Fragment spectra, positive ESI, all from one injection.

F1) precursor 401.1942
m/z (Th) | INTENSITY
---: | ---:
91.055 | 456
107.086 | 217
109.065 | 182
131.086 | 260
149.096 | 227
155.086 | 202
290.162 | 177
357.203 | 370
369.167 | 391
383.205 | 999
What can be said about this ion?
Fragments with one fitting formula: 155.086 C12H11+, 149.096 C10H13O+, 131.086 C10H11+, 109.065 C7H9O+, 107.086 C8H11+, 91.055 C7H7+. Often a marker: 91.055 (benzyl or tropylium); isomers are possible. No formula scored well. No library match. RT = 9.6 min

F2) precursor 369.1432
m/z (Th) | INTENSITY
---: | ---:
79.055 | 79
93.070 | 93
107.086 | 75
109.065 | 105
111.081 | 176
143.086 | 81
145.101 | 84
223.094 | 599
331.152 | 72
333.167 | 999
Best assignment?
Losses from the precursor: HCl to 333.167. Fragments with one fitting formula: 145.101 C11H13+, 143.086 C11H11+, 111.081 C7H11O+, 109.065 C7H9O+, 107.086 C8H11+, 93.070 C7H9+, 79.055 C6H7+. No formula scored well. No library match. RT = 7.8 min

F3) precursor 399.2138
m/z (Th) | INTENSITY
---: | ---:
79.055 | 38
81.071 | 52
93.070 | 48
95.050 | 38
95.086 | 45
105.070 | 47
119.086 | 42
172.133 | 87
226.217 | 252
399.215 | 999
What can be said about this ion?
Tentative composition C22H32NaO5+. Another ion of the same compound would help confirm this. Estimated probability 0.71. RT = 9.2 min.
Peak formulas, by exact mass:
- 399.215 C22H32NaO5+ precursor
- 119.086 C9H11+
- 105.070 C8H9+
- 95.086 C7H11+
- 95.050 C6H7O+
- 93.070 C7H9+
- 81.071 C6H9+
- 79.055 C6H7+

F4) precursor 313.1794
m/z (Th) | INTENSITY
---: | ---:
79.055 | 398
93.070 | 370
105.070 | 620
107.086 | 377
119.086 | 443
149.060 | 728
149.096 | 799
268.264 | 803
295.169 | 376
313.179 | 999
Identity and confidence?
Ion formula C20H25O3+; adduct and structure open. Estimated probability 1.00. RT = 9.7 min.
Peak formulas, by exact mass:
- 313.179 C20H25O3+ precursor
- 295.169 C20H23O2+ (loss of H2O)
- 149.096 C10H13O+
- 149.060 C9H9O2+
- 119.086 C9H11+
- 107.086 C8H11+
- 105.070 C8H9+
- 93.070 C7H9+
- 79.055 C6H7+

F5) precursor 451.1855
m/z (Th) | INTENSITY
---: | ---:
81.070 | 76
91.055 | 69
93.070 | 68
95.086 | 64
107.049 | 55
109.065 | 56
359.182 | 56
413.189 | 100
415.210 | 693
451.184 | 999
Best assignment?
Tentative composition C22H33ClNaO6+. Estimated probability 0.69. RT = 8.7 min.
Peak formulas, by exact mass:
- 451.184 C22H33ClNaO6+ precursor
- 415.210 C22H32NaO6+ (loss of HCl)
- 109.065 C7H9O+
- 107.049 C7H7O+
- 95.086 C7H11+
- 93.070 C7H9+
- 91.055 C7H7+
- 81.070 C6H9+

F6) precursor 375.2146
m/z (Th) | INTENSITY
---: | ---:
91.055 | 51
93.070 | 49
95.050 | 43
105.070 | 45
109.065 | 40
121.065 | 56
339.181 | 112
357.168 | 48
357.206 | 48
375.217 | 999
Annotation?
C20H32NaO5+; most likely C20H32O5 as [M+Na]+. No structure assigned. Estimated probability 0.94. RT = 7.8 min.
Peak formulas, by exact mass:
- 375.217 C20H32NaO5+ precursor
- 121.065 C8H9O+
- 109.065 C7H9O+
- 105.070 C8H9+
- 95.050 C6H7O+
- 93.070 C7H9+
- 91.055 C7H7+

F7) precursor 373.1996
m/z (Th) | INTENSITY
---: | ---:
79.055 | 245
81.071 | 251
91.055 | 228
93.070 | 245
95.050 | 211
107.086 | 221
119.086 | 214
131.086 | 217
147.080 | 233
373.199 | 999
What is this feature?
Tentative composition C22H29O5+. Estimated probability 0.50. RT = 9.4 min.
Peak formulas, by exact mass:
- 373.199 C22H29O5+ precursor
- 147.080 C10H11O+
- 131.086 C10H11+
- 119.086 C9H11+
- 107.086 C8H11+
- 95.050 C6H7O+
- 93.070 C7H9+
- 91.055 C7H7+
- 81.071 C6H9+
- 79.055 C6H7+

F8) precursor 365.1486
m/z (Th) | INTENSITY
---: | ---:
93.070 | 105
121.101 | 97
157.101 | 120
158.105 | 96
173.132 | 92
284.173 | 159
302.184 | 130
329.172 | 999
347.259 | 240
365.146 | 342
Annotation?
C18H27ClNaO4+; most likely C18H27ClO4 as [M+Na]+. No structure assigned. Estimated probability 0.89. RT = 9.2 min.
Peak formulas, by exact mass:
- 365.146 C18H27ClNaO4+ precursor
- 329.172 C18H26NaO4+ (loss of HCl)
- 173.132 C13H17+
- 157.101 C12H13+
- 121.101 C9H13+
- 93.070 C7H9+

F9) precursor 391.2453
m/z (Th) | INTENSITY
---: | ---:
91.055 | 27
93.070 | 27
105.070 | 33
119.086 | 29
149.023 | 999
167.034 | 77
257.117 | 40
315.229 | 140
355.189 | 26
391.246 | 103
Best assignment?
Tentative composition C21H36NaO5+. Estimated probability 0.72. RT = 8.6 min.
Peak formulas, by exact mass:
- 391.246 C21H36NaO5+ precursor
- 315.229 C19H32NaO2+ (loss of C2H4O3)
- 167.034 C8H7O4+
- 149.023 C8H5O3+

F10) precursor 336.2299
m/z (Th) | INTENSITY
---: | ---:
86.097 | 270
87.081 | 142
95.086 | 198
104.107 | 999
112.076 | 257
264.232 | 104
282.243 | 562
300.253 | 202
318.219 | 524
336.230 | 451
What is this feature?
Losses from the precursor: H2O to 318.219, HCl to 300.253. Fragments with one fitting formula: 112.076 C6H10NO+, 104.107 C5H14NO+, 95.086 C7H11+, 87.081 C5H11O+, 86.097 C5H12N+. Often a marker: 104.107 (choline), 86.097 (leucine or isoleucine immonium); isomers are possible. No formula scored well. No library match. RT = 8.6 min

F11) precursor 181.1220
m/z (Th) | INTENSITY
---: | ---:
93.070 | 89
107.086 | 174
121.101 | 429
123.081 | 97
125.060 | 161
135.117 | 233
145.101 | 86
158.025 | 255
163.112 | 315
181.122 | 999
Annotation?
[M+H]+ of C11H16O2, probably Dihydroactinidiolide, CC1(C)CCCC2(C)OC(=O)C=C12. Estimated probability 0.80. RT = 8.0 min.
Peak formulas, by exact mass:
- 181.122 C11H17O2+ precursor
- 163.112 C11H15O+ (loss of H2O)
- 145.101 C11H13+ (loss of 2 H2O)
- 135.117 C10H15+ (loss of CH2O2)
- 125.060 C7H9O2+ (loss of C4H8)
- 123.081 C8H11O+ (loss of C3H6O)
- 121.101 C9H13+ (loss of C2H4O2)
- 107.086 C8H11+ (loss of C3H6O2)
- 93.070 C7H9+ (loss of C4H8O2)
Candidates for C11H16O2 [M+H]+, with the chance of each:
- Dihydroactinidiolide, CC1(C)CCCC2(C)OC(=O)C=C12: 0.80
- other: 0.20

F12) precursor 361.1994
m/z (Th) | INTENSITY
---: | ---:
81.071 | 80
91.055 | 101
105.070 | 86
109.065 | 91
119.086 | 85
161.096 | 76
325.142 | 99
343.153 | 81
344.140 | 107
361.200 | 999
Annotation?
Ion formula C21H29O5+; adduct and structure open. Estimated probability 1.00. RT = 7.9 min.
Peak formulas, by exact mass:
- 361.200 C21H29O5+ precursor
- 161.096 C11H13O+
- 119.086 C9H11+
- 109.065 C7H9O+
- 105.070 C8H9+
- 91.055 C7H7+
- 81.071 C6H9+

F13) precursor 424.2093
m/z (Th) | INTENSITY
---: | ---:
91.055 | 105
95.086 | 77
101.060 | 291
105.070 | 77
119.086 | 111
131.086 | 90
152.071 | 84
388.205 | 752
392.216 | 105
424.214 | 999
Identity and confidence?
Fragments with one fitting formula: 152.071 C8H10NO2+, 131.086 C10H11+, 119.086 C9H11+, 105.070 C8H9+, 101.060 C5H9O2+, 95.086 C7H11+, 91.055 C7H7+. No formula scored well. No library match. RT = 8.3 min

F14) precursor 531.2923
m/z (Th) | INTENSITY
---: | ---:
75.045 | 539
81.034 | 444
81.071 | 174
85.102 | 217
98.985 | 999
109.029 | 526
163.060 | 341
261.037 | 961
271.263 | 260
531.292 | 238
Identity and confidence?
Tentatively the lipid LPI O-14:0 (C23H47O11P, [M+H]+). Estimated probability 0.65. RT = 9.5 min.
Peak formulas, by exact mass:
- 531.292 C23H48O11P+ precursor
- 271.263 C17H35O2+
- 261.037 C6H14O9P+
- 163.060 C6H11O5+
- 109.029 C6H5O2+
- 98.985 H4O4P+
- 85.102 C6H13+
- 81.071 C6H9+
- 81.034 C5H5O+
- 75.045 C3H7O2+

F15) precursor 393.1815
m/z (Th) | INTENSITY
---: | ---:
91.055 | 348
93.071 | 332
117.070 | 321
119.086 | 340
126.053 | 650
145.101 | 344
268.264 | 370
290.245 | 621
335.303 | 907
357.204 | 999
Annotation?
Fragments with one fitting formula: 145.101 C11H13+, 119.086 C9H11+, 117.070 C9H9+, 93.071 C7H9+, 91.055 C7H7+. Often a marker: 91.055 (benzyl or tropylium); isomers are possible. No formula scored well. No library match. RT = 9.6 min

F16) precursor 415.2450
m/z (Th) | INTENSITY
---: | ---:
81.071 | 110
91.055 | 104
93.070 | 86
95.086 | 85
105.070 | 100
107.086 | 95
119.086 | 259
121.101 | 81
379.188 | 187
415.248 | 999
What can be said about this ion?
C23H36NaO5+; most likely C23H36O5 as [M+Na]+. No structure assigned. This scan alone may not settle the call. Estimated probability 0.76. RT = 9.7 min.
Peak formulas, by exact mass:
- 415.248 C23H36NaO5+ precursor
- 121.101 C9H13+
- 119.086 C9H11+
- 107.086 C8H11+
- 105.070 C8H9+
- 95.086 C7H11+
- 93.070 C7H9+
- 91.055 C7H7+
- 81.071 C6H9+

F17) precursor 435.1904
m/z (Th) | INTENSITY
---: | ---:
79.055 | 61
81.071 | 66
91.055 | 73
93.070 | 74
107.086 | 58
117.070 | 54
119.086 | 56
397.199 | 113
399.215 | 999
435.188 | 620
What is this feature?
Losses from the precursor: HCl to 399.215. Fragments with one fitting formula: 119.086 C9H11+, 117.070 C9H9+, 107.086 C8H11+, 93.070 C7H9+, 91.055 C7H7+, 79.055 C6H7+. No formula scored well. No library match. RT = 9.7 min

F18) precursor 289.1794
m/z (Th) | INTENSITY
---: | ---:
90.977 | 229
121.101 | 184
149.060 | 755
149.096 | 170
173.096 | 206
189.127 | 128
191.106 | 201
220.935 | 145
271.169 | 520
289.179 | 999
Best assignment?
C18H25O3+; most likely C18H24O3 as [M+H]+. No structure assigned. Estimated probability 0.86. RT = 9.0 min.
Peak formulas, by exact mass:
- 289.179 C18H25O3+ precursor
- 271.169 C18H23O2+ (loss of H2O)
- 191.106 C12H15O2+ (loss of C6H10O)
- 189.127 C13H17O+
- 173.096 C12H13O+
- 149.096 C10H13O+
- 149.060 C9H9O2+
- 121.101 C9H13+

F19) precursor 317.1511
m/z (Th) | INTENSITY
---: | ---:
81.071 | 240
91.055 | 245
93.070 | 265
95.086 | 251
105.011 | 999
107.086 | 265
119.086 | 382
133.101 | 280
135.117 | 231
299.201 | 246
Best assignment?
Fragments with one fitting formula: 135.117 C10H15+, 133.101 C10H13+, 119.086 C9H11+, 107.086 C8H11+, 95.086 C7H11+, 93.070 C7H9+, 91.055 C7H7+. Often a marker: 91.055 (benzyl or tropylium); isomers are possible. Candidate ion formulas, none certain: C15H26O5P+ 0.38. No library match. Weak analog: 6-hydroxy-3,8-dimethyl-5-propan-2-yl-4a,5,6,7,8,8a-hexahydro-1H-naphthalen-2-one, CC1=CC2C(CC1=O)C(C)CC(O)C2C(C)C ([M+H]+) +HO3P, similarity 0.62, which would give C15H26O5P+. RT = 9.2 min

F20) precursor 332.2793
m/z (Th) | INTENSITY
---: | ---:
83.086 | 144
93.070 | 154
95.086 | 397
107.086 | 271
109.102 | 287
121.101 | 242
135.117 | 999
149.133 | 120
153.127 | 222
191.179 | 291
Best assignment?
C18H38NO4+; most likely C18H34O4 as [M+NH4]+. No structure assigned. Estimated probability 0.89. RT = 9.6 min.
Peak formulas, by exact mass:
- 153.127 C10H17O+
- 149.133 C11H17+
- 135.117 C10H15+
- 121.101 C9H13+
- 109.102 C8H13+
- 107.086 C8H11+
- 95.086 C7H11+
- 93.070 C7H9+
- 83.086 C6H11+
Candidates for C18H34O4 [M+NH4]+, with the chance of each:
- CC(C)CC(C)(C#CC(C)(CC(C)C)OCCO)OCCO: 0.29
- other: 0.71

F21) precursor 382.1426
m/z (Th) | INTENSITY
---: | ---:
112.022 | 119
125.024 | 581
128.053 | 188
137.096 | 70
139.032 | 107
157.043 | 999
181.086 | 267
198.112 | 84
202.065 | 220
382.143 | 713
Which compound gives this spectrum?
Tentatively CCCC(NC(=O)C1(C)CSC(C(C)=NO)=N1)c1cc(OC)cc(=O)o1 or a related isomer (C17H23N3O5S, [M+H]+). Estimated probability 0.52. RT = 7.8 min.
Peak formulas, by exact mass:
- 382.143 C17H24N3O5S+ precursor
- 198.112 C10H16NO3+
- 181.086 C10H13O3+
- 157.043 C6H9N2OS+
- 139.032 C6H7N2S+
- 137.096 C9H13O+
- 128.053 C6H10NS+
- 125.024 C6H5O3+
- 112.022 C5H6NS+
Candidates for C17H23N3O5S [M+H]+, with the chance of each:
- CCCC(NC(=O)C1(C)CSC(C(C)=NO)=N1)c1cc(OC)cc(=O)o1: 0.37
- CCCC(NC(=O)C1CSC(C(C)=NOC)=N1)c1cc(OC)cc(=O)o1: 0.03
- other: 0.60

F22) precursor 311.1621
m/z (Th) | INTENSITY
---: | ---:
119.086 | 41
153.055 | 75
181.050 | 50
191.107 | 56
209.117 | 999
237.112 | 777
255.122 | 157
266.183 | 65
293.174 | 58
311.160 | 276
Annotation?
Tentative composition C18H24NaO3+. Another ion of the same compound would help confirm this. Estimated probability 0.75. RT = 9.5 min.
Peak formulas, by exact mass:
- 311.160 C18H24NaO3+ precursor
- 209.117 C12H17O3+
- 191.107 C12H15O2+
- 153.055 C8H9O3+
- 119.086 C9H11+

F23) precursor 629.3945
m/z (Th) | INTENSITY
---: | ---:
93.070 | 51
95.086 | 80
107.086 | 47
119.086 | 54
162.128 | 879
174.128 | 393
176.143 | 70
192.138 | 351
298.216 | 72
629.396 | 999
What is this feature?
Fragments with one fitting formula: 174.128 C12H16N+, 162.128 C11H16N+, 119.086 C9H11+, 107.086 C8H11+, 95.086 C7H11+, 93.070 C7H9+. Candidate ion formulas, none certain: C39H53N2O5+ 0.47. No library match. RT = 8.2 min

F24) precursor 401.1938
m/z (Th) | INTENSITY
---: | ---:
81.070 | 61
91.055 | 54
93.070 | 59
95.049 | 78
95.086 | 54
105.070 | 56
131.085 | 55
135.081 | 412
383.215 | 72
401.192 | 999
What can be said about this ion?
Tentative composition C21H30NaO6+. Another ion of the same compound would help confirm this. Estimated probability 0.87. RT = 8.6 min.
Peak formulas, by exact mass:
- 401.192 C21H30NaO6+ precursor
- 135.081 C9H11O+
- 131.085 C10H11+
- 105.070 C8H9+
- 95.086 C7H11+
- 95.049 C6H7O+
- 93.070 C7H9+
- 91.055 C7H7+
- 81.070 C6H9+

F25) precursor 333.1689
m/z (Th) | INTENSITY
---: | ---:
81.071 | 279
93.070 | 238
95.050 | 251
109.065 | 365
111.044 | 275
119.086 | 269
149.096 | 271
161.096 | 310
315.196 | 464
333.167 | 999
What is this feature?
Fragments with one fitting formula: 149.096 C10H13O+, 119.086 C9H11+, 111.044 C6H7O2+, 109.065 C7H9O+, 95.050 C6H7O+, 93.070 C7H9+. No formula scored well. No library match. RT = 8.1 min

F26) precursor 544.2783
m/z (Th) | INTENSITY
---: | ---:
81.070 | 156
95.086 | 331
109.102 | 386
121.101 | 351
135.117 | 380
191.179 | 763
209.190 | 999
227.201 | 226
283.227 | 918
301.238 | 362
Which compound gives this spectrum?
Fragments with one fitting formula: 135.117 C10H15+, 121.101 C9H13+, 109.102 C8H13+, 95.086 C7H11+, 81.070 C6H9+. Candidate ion formulas, none certain: C23H46NO11S+ 0.24. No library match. RT = 9.1 min

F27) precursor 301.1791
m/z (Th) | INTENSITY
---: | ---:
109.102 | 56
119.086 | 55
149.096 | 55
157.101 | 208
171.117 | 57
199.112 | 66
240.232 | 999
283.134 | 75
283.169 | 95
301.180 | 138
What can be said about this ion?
Ion formula C19H25O3+; adduct and structure open. Much of the strong signal is not assigned to this ion. RT = 9.1 min

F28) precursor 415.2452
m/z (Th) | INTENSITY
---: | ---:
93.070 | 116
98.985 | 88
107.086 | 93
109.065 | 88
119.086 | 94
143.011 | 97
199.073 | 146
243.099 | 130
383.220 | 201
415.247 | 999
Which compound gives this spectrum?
C23H36NaO5+; most likely C23H36O5 as [M+Na]+. No structure assigned. Estimated probability 0.77. RT = 9.0 min.
Peak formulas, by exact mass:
- 415.247 C23H36NaO5+ precursor
- 383.220 C22H32NaO4+ (loss of CH4O)
- 243.099 C13H16NaO3+
- 199.073 C11H12NaO2+
- 143.011 C7H4NaO2+
- 119.086 C9H11+
- 109.065 C7H9O+
- 107.086 C8H11+
- 93.070 C7H9+

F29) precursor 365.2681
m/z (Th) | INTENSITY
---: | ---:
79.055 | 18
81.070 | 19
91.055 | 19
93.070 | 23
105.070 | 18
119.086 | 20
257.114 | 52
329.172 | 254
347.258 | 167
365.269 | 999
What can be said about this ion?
Ion formula C22H37O4+; adduct and structure open. RT = 9.0 min

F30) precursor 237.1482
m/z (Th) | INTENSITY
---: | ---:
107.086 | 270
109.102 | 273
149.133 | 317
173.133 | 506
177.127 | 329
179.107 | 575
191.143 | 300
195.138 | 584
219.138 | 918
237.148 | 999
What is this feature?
C14H21O3+; most likely C14H20O3 as [M+H]+. No structure assigned. This scan alone may not settle the call. Estimated probability 0.72. RT = 8.1 min.
Peak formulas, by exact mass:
- 237.148 C14H21O3+ precursor
- 219.138 C14H19O2+ (loss of H2O)
- 195.138 C12H19O2+ (loss of C2H2O)
- 191.143 C13H19O+ (loss of CH2O2)
- 179.107 C11H15O2+ (loss of C3H6O)
- 177.127 C12H17O+ (loss of C2H4O2)
- 173.133 C13H17+ (loss of CH2O2 + H2O)
- 149.133 C11H17+ (loss of C3H4O3)
- 109.102 C8H13+
- 107.086 C8H11+

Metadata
Source given for the study: environmental samples
Mass spectrometer: Q Exactive
Preparation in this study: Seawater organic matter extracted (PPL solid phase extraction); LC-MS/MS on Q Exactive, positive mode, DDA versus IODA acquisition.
Material: seawater dissolved organic matter
Method: IODA acquisition, positive mode
Dataset: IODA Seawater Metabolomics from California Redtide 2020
